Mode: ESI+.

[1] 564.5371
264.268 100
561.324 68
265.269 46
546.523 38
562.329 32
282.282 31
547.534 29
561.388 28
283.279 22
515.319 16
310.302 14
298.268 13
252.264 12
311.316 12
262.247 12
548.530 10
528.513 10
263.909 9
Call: Ion formula C36H70NO3+; adduct and structure open. This scan alone may not settle the call. Much of the strong signal is not assigned to this ion. Eluted at 10.0 min.

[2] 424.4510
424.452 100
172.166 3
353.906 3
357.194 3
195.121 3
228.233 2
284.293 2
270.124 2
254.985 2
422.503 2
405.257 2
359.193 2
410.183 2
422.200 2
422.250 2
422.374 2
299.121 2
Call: Best ion formula, uncertain: C28H58NO+. This scan alone may not settle the call. Eluted at 10.0 min.

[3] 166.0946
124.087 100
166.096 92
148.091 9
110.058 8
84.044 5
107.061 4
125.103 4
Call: Likely formula C8H11N3O ([M+H]+, ion C8H12N3O+). (p = 0.88). Eluted at 10.0 min.
Chance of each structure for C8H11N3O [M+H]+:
  CC(=O)Nc1ccc(C)c(N)n1 (in silico): 8%
  CC(=O)Nc1cc(C)cc(N)n1 (in silico): 4%
  CC(=O)Nc1nc(N)ccc1C (in silico): 3%
  none of these: 85%

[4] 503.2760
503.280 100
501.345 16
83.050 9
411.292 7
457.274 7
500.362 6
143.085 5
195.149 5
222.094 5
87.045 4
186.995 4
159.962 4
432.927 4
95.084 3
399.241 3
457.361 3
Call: Low-mass fragments fit 143.085 C11H11+, 83.050 C5H7O+. Eluted at 10.1 min.

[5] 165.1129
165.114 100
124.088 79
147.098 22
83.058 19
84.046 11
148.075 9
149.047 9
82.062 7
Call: Ion formula C8H13N4+; adduct and structure open. This scan alone may not settle the call. Eluted at 10.1 min.

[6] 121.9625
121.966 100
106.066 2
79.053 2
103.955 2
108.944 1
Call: Reads as inorganic or metal-containing ion. This scan alone may not settle the call. (p = 0.69). Eluted at 10.2 min.

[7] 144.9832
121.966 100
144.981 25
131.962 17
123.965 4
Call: Best ion formula, uncertain: C5H2N2NaS+. This scan alone may not settle the call. Much of the strong signal is not assigned to this ion. Eluted at 10.2 min.

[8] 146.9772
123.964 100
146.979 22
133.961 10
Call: Reads as inorganic or metal-containing ion. (p = 0.80). Eluted at 10.2 min.

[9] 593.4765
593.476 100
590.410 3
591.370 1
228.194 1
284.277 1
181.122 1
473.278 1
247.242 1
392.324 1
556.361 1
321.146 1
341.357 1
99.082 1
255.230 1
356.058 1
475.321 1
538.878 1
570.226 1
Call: Best ion formula, uncertain: C36H65O6+. This scan alone may not settle the call. Eluted at 10.3 min.

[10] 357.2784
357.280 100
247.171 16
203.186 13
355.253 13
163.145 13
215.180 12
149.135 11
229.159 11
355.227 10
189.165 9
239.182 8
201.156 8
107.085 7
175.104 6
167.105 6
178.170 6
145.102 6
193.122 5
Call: Low-mass fragments fit 107.085 C8H11+. Eluted at 10.3 min.

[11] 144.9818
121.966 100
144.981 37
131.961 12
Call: Reads as inorganic or metal-containing ion. (p = 0.80). Eluted at 10.3 min.

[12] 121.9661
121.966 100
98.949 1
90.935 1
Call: Reads as inorganic or metal-containing ion. This scan alone may not settle the call. (p = 0.73). Eluted at 10.4 min.

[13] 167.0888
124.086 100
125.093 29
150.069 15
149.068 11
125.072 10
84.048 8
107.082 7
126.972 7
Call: Best ion formula, uncertain: C9H12NO2+. The selected precursor is its M+1 isotope peak. Eluted at 10.4 min.

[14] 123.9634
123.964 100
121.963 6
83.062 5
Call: Reads as inorganic or metal-containing ion. This scan alone may not settle the call. (p = 0.74). Eluted at 10.4 min.

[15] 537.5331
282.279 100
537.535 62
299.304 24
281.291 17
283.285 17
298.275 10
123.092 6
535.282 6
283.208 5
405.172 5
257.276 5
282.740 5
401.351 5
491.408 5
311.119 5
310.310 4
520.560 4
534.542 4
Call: Tentatively N-[2-(hexadecanoylamino)ethyl]hexadecanamide, CCCCCCCCCCCCCCCC(=O)NCCNC(=O)CCCCCCCCCCCCCCC or a related isomer (C34H68N2O2, [M+H]+). Likely class: Fatty Acyls. (p = 0.68). Eluted at 10.5 min.
Chance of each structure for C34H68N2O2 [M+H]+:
  N-[2-(hexadecanoylamino)ethyl]hexadecanamide, CCCCCCCCCCCCCCCC(=O)NCCNC(=O)CCCCCCCCCCCCCCC: 68%
  none of these: 32%

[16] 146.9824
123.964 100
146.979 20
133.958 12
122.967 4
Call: Reads as inorganic or metal-containing ion. (p = 0.80). Eluted at 10.5 min.

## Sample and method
Species: Homo sapiens
Acquired on: maXis impact HD
Preparation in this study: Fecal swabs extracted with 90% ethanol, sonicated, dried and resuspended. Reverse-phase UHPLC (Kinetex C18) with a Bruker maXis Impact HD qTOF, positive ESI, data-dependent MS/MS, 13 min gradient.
Sample: method: reverse-phase C18 LC-MS, maXis Impact HD qTOF; material: stool (fecal swab); extract: 90% ethanol-water
Title: American Gut Phase 1 - Metabolomics
Tags: human, stool, fecal, metabolome
MassIVE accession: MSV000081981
